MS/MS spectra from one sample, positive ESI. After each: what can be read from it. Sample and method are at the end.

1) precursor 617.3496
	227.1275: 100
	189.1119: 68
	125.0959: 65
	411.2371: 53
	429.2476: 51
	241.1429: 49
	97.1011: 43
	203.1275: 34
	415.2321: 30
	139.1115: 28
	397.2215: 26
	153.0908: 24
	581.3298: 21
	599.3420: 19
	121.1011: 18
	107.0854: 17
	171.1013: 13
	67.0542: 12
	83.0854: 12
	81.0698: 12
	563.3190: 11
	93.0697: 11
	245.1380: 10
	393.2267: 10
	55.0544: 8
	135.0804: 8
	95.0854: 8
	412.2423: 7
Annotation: Best ion formula, uncertain: C31H53O12+. Retention 6.0 min.
Peak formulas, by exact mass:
  55.0544 = C4H7+
  67.0542 = C5H7+
  81.0698 = C6H9+
  83.0854 = C6H11+
  93.0697 = C7H9+
  95.0854 = C7H11+
  97.1011 = C7H13+
  107.0854 = C8H11+
  135.0804 = C9H11O+
  139.1115 = C9H15O+
  153.0908 = C9H13O2+
  171.1013 = C9H15O3+
  189.1119 = C9H17O4+
  203.1275 = C10H19O4+
  227.1275 = C12H19O4+
  241.1429 = C13H21O4+
  245.1380 = C12H21O5+
  393.2267 = C22H33O6+
  397.2215 = C21H33O7+
  411.2371 = C22H35O7+
  415.2321 = C21H35O8+
  429.2476 = C22H37O8+
  563.3190 = C31H47O9+ (3 H2O lost)
  581.3298 = C31H49O10+ (2 H2O lost)
  599.3420 = C31H51O11+ (H2O lost)

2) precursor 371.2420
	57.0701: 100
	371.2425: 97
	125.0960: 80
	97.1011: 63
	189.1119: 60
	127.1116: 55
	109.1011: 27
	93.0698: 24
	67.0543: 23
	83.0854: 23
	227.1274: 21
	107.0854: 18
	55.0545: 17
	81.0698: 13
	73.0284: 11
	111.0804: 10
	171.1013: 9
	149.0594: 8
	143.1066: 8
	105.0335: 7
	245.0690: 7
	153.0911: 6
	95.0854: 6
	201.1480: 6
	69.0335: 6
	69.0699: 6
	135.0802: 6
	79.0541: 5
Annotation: Best ion formula, uncertain: C20H35O6+. Retention 6.0 min.
Peak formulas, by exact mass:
  55.0545 = C4H7+
  57.0701 = C4H9+
  67.0543 = C5H7+
  69.0335 = C4H5O+
  69.0699 = C5H9+
  73.0284 = C3H5O2+
  79.0541 = C6H7+
  81.0698 = C6H9+
  83.0854 = C6H11+
  93.0698 = C7H9+
  95.0854 = C7H11+
  97.1011 = C7H13+
  105.0335 = C7H5O+
  107.0854 = C8H11+
  109.1011 = C8H13+
  111.0804 = C7H11O+
  127.1116 = C8H15O+
  135.0802 = C9H11O+
  143.1066 = C8H15O2+
  149.0594 = C9H9O2+
  153.0911 = C9H13O2+
  171.1013 = C9H15O3+
  189.1119 = C9H17O4+
  201.1480 = C11H21O3+
  227.1274 = C12H19O4+
  371.2425 = C20H35O6+ (precursor)

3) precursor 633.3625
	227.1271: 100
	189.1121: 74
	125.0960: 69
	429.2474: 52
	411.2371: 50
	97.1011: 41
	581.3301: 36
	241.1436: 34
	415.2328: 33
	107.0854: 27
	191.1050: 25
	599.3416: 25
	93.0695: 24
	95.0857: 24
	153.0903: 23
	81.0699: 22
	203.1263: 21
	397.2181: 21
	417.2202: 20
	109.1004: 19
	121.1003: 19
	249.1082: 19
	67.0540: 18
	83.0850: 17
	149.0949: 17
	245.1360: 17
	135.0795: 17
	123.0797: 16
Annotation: Small ions: 107.0854 C8H11+, 97.1011 C7H13+, 95.0857 C7H11+, 93.0695 C7H9+, 83.0850 C6H11+, 81.0699 C6H9+, 67.0540 C5H7+. No confident formula. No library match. Retention 6.0 min.

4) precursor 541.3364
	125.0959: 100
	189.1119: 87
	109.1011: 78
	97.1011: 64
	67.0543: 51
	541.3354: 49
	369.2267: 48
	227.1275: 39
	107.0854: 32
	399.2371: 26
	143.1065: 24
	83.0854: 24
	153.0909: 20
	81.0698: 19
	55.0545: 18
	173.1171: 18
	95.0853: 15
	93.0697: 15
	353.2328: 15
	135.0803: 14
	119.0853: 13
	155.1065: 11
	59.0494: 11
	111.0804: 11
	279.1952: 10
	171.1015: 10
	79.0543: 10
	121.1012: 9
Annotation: Best ion formula, uncertain: C29H49O9+. This scan alone may not settle the call. Retention 6.0 min.
Peak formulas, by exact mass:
  55.0545 = C4H7+
  59.0494 = C3H7O+
  67.0543 = C5H7+
  79.0543 = C6H7+
  81.0698 = C6H9+
  83.0854 = C6H11+
  93.0697 = C7H9+
  95.0853 = C7H11+
  97.1011 = C7H13+
  107.0854 = C8H11+
  109.1011 = C8H13+
  111.0804 = C7H11O+
  119.0853 = C9H11+
  135.0803 = C9H11O+
  143.1065 = C8H15O2+
  153.0909 = C9H13O2+
  155.1065 = C9H15O2+
  171.1015 = C9H15O3+
  173.1171 = C9H17O3+
  189.1119 = C9H17O4+
  227.1275 = C12H19O4+
  279.1952 = C17H27O3+
  353.2328 = C20H33O5+
  369.2267 = C20H33O6+
  399.2371 = C21H35O7+
  541.3354 = C29H49O9+ (precursor)

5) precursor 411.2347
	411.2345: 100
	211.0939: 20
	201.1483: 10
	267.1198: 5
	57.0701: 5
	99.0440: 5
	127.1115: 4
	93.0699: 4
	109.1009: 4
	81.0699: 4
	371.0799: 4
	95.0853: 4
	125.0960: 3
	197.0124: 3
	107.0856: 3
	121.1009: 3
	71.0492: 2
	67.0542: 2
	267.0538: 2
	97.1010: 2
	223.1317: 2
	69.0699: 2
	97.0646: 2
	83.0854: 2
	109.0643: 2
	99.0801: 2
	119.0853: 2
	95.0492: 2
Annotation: Best ion formula, uncertain: C20H36NaO7+. Retention 6.0 min.
Peak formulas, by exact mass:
  57.0701 = C4H9+
  67.0542 = C5H7+
  69.0699 = C5H9+
  71.0492 = C4H7O+
  81.0699 = C6H9+
  83.0854 = C6H11+
  93.0699 = C7H9+
  95.0492 = C6H7O+
  95.0853 = C7H11+
  97.0646 = C6H9O+
  97.1010 = C7H13+
  99.0440 = C5H7O2+
  99.0801 = C6H11O+
  107.0856 = C8H11+
  109.0643 = C7H9O+
  109.1009 = C8H13+
  119.0853 = C9H11+
  127.1115 = C8H15O+
  201.1483 = C11H21O3+
  211.0939 = C9H16NaO4+
  223.1317 = C13H19O3+
  267.1198 = C12H20NaO5+
  411.2345 = C20H36NaO7+ (precursor)

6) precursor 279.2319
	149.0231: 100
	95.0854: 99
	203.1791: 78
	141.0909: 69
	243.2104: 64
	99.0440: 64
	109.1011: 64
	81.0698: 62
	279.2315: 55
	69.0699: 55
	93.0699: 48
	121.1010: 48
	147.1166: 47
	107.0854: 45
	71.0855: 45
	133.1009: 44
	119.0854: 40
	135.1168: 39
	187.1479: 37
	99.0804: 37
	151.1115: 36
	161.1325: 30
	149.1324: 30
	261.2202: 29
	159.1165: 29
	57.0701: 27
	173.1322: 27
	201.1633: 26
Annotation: The ion is C18H31O2+. Retention 6.1 min.
Peak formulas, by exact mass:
  57.0701 = C4H9+
  69.0699 = C5H9+
  71.0855 = C5H11+
  81.0698 = C6H9+
  93.0699 = C7H9+
  95.0854 = C7H11+
  99.0440 = C5H7O2+
  99.0804 = C6H11O+
  107.0854 = C8H11+
  109.1011 = C8H13+
  119.0854 = C9H11+
  133.1009 = C10H13+
  135.1168 = C10H15+
  141.0909 = C8H13O2+
  147.1166 = C11H15+
  149.1324 = C11H17+
  151.1115 = C10H15O+
  161.1325 = C12H17+
  201.1633 = C15H21+ (C3H10O2 lost)
  203.1791 = C15H23+ (C3H8O2 lost)
  243.2104 = C18H27+ (2 H2O lost)
  261.2202 = C18H29O+ (H2O lost)
  279.2315 = C18H31O2+ (precursor)

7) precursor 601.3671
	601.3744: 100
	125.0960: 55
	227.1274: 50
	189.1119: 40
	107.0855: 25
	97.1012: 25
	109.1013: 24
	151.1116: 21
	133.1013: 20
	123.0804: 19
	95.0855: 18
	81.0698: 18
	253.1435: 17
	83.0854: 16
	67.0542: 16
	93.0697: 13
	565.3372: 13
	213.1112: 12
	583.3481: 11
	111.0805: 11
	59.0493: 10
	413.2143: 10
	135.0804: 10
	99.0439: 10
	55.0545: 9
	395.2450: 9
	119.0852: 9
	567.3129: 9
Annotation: Small ions: 151.1116 C10H15O+, 135.0804 C9H11O+, 133.1013 C10H13+, 123.0804 C8H11O+, 119.0852 C9H11+, 111.0805 C7H11O+, 109.1013 C8H13+, 107.0855 C8H11+, 99.0439 C5H7O2+, 97.1012 C7H13+, 95.0855 C7H11+, 93.0697 C7H9+, 83.0854 C6H11+, 81.0698 C6H9+, 67.0542 C5H7+, 59.0493 C3H7O+, 55.0545 C4H7+. No confident formula. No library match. Retention 6.1 min.

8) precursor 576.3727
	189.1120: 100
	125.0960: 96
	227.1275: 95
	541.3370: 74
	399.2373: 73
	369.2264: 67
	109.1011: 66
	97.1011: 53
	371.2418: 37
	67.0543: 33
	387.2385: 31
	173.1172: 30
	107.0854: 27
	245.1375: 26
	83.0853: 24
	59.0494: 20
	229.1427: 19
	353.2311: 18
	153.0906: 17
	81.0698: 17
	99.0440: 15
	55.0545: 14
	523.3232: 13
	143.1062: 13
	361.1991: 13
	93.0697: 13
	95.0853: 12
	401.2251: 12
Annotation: Best ion formula, uncertain: C29H54NO10+. Retention 6.1 min.
Peak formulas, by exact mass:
  55.0545 = C4H7+
  59.0494 = C3H7O+
  67.0543 = C5H7+
  81.0698 = C6H9+
  83.0853 = C6H11+
  93.0697 = C7H9+
  95.0853 = C7H11+
  97.1011 = C7H13+
  99.0440 = C5H7O2+
  107.0854 = C8H11+
  109.1011 = C8H13+
  143.1062 = C8H15O2+
  153.0906 = C9H13O2+
  173.1172 = C9H17O3+
  189.1120 = C9H17O4+
  227.1275 = C12H19O4+
  229.1427 = C12H21O4+
  245.1375 = C12H21O5+
  353.2311 = C20H33O5+
  369.2264 = C20H33O6+
  371.2418 = C20H35O6+
  387.2385 = C20H35O7+
  399.2373 = C21H35O7+
  541.3370 = C29H49O9+ (H2O + NH3 lost)

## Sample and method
Source given for the study: built environment
Mass spectrometer: Q Exactive
Extract: 50% ethanol
Method: C18 positive ESI Q Exactive Plus
Title: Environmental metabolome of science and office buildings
